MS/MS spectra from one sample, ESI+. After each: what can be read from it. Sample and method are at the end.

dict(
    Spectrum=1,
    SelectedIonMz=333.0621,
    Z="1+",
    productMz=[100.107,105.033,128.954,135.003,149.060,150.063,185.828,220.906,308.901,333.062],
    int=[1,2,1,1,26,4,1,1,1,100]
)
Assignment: [M+Na]+ of C12H14N4O4S, probably Sulfadimethoxine, COc1cc(NS(=O)(=O)c2ccc(N)cc2)nc(OC)n1. This ion alone may not settle the call. (p = 0.74). tR 88 s.
Peak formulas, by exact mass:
  m/z 333.062 C12H14N4NaO4S+ (precursor)
  m/z 149.060 C9H9O2+
  m/z 105.033 C7H5O+

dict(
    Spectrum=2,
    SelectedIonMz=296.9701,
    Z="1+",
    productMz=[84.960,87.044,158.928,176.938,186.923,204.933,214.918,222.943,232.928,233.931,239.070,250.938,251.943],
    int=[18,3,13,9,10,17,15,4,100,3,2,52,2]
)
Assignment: Reads as inorganic or metal-containing ion. (p = 0.80). tR 67 s.

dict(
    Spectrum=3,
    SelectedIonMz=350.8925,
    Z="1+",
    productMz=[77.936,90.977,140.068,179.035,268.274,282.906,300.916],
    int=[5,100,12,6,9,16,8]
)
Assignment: Reads as inorganic or metal-containing ion. (p = 0.80). tR 67 s.

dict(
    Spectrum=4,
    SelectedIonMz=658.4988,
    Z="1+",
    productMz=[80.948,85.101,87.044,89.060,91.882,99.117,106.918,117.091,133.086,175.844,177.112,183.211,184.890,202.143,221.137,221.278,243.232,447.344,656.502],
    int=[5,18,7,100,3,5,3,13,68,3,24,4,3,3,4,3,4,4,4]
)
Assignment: No annotation. tR 150 s.

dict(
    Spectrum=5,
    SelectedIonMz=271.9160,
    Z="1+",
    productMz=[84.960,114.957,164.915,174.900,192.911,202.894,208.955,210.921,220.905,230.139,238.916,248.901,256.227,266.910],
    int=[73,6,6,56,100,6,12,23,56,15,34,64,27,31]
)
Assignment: Reads as inorganic or metal-containing ion. (p = 0.80). tR 64 s.

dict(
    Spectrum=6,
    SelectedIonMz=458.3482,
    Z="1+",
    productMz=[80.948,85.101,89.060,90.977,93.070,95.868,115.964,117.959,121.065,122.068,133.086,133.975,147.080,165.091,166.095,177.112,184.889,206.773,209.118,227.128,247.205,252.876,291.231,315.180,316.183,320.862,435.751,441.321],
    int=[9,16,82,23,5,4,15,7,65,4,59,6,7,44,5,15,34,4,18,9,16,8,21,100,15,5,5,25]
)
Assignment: [M+NH4]+ of C25H44O6; a weak lead is CCCCCCCCCc1ccc(OCCOCCOCCOCCOCCO)cc1 or something close to it. (p = 0.51). tR 146 s.
Chance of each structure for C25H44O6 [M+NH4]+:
  CCCCCCC(C)(C)c1ccc(OCCOCCOCCOCCOCCO)cc1: 0.28
  CCCCCCCCCc1ccc(OCCOCCOCCOCCOCCO)cc1: 0.14
  none of these: 0.58
Peak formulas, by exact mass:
  m/z 441.321 C25H45O6+
  m/z 315.180 C16H27O6+
  m/z 247.205 C17H27O+
  m/z 227.128 C12H19O4+
  m/z 209.118 C12H17O3+
  m/z 165.091 C10H13O2+
  m/z 147.080 C10H11O+
  m/z 121.065 C8H9O+
  m/z 93.070 C7H9+
  m/z 85.101 C6H13+

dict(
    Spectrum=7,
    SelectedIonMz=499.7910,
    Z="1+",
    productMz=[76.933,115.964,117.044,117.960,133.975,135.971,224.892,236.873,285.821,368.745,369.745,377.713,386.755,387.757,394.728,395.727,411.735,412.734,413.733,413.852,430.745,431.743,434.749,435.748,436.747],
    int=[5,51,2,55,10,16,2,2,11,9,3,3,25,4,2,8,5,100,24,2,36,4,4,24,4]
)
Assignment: Reads as inorganic or metal-containing ion. (p = 0.80). tR 176 s.

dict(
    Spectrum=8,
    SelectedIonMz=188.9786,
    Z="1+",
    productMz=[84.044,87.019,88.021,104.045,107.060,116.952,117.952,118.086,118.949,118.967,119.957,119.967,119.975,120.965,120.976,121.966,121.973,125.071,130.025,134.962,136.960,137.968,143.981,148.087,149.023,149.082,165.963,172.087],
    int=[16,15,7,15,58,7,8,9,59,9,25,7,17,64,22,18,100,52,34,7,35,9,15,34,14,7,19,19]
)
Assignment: Ranked ion formulas (unconfirmed): C5H5N2O2S2+, score 0.44. tR 132 s.

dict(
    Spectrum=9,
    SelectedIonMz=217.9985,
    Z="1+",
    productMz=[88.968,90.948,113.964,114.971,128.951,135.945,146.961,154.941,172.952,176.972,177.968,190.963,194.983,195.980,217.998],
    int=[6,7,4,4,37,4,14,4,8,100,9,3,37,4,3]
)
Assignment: Reads as inorganic or metal-containing ion. (p = 0.80). tR 205 s.

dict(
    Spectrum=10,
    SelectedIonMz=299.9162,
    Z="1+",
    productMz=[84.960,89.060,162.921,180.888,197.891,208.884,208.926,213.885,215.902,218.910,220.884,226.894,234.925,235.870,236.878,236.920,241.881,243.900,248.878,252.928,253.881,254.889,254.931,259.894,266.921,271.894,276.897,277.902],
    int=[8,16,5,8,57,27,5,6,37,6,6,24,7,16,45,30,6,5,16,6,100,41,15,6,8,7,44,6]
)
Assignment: Reads as inorganic or metal-containing ion. (p = 0.80). tR 188 s.

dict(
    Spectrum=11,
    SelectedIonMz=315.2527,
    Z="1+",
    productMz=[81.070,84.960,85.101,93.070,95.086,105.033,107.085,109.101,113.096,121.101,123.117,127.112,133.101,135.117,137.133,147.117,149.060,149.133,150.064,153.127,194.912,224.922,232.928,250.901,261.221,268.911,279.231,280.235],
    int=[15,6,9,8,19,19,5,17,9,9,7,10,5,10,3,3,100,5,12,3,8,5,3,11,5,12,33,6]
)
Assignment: Ion formula C18H35O4+; adduct and structure open. tR 110 s.

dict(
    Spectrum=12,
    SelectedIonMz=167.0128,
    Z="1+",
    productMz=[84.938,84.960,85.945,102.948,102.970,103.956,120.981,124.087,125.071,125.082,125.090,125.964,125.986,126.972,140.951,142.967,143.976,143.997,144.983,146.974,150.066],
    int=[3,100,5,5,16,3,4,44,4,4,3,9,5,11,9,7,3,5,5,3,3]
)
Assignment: Reads as inorganic or metal-containing ion. (p = 0.80). tR 180 s.

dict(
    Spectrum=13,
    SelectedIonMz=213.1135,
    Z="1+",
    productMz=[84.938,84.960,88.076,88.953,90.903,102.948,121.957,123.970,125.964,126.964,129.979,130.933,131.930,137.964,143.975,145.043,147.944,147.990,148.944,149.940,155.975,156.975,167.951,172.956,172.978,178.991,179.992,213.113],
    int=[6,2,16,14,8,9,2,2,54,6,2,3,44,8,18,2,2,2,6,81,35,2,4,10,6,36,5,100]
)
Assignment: Reads as inorganic or metal-containing ion. This scan alone may not settle the call. (p = 0.78). tR 182 s.

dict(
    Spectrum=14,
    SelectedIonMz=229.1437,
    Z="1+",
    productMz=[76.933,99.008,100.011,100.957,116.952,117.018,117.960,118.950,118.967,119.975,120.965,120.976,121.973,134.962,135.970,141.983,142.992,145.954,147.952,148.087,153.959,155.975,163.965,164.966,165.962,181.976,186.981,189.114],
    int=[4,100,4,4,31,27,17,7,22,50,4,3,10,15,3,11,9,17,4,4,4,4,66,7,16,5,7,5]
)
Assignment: Likely formula C12H20O4 ([M+H]+, ion C12H21O4+). Some main peaks are unassigned, so the spectrum may be mixed. tR 130 s.

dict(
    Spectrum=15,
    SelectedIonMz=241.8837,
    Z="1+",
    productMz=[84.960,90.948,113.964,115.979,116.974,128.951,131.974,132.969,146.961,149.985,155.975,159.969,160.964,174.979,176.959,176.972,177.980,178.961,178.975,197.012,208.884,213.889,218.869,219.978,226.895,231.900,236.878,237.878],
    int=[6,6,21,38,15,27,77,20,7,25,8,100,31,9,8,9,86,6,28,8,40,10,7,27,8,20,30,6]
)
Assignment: Reads as inorganic or metal-containing ion. (p = 0.80). tR 193 s.

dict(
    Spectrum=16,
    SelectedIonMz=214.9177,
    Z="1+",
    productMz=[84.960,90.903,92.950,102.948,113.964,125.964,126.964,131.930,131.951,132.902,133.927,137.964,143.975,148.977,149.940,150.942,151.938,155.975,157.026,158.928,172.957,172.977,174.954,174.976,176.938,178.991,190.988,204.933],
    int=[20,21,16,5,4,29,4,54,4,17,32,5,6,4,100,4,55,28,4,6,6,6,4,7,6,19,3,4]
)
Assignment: Reads as inorganic or metal-containing ion. (p = 0.80). tR 194 s.

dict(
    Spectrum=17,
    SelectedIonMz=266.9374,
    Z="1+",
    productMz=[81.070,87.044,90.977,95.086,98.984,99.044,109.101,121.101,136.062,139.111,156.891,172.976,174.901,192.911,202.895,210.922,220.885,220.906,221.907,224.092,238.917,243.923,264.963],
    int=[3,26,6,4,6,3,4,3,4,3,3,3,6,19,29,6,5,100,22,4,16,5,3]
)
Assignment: Reads as inorganic or metal-containing ion. (p = 0.80). tR 122 s.

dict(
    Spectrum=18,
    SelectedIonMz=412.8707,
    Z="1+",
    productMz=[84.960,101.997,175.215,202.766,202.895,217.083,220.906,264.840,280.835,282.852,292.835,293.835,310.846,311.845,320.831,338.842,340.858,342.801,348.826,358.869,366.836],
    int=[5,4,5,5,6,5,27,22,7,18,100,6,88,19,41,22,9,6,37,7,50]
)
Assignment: Reads as inorganic or metal-containing ion. (p = 0.80). tR 185 s.

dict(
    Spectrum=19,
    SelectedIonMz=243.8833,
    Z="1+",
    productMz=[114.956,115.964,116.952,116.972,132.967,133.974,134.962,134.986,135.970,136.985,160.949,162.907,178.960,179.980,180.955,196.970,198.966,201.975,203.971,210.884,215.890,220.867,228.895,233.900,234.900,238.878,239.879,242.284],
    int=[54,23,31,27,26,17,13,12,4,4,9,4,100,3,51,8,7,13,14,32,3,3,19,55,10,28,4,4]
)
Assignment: Reads as inorganic or metal-containing ion. (p = 0.80). tR 174 s.

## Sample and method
Acquired on: Q Exactive
Run type: blank
Method: C18 UHPLC, Q Exactive, positive mode
Study: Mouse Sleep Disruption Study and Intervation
Tags: Sleep Disruption
Repository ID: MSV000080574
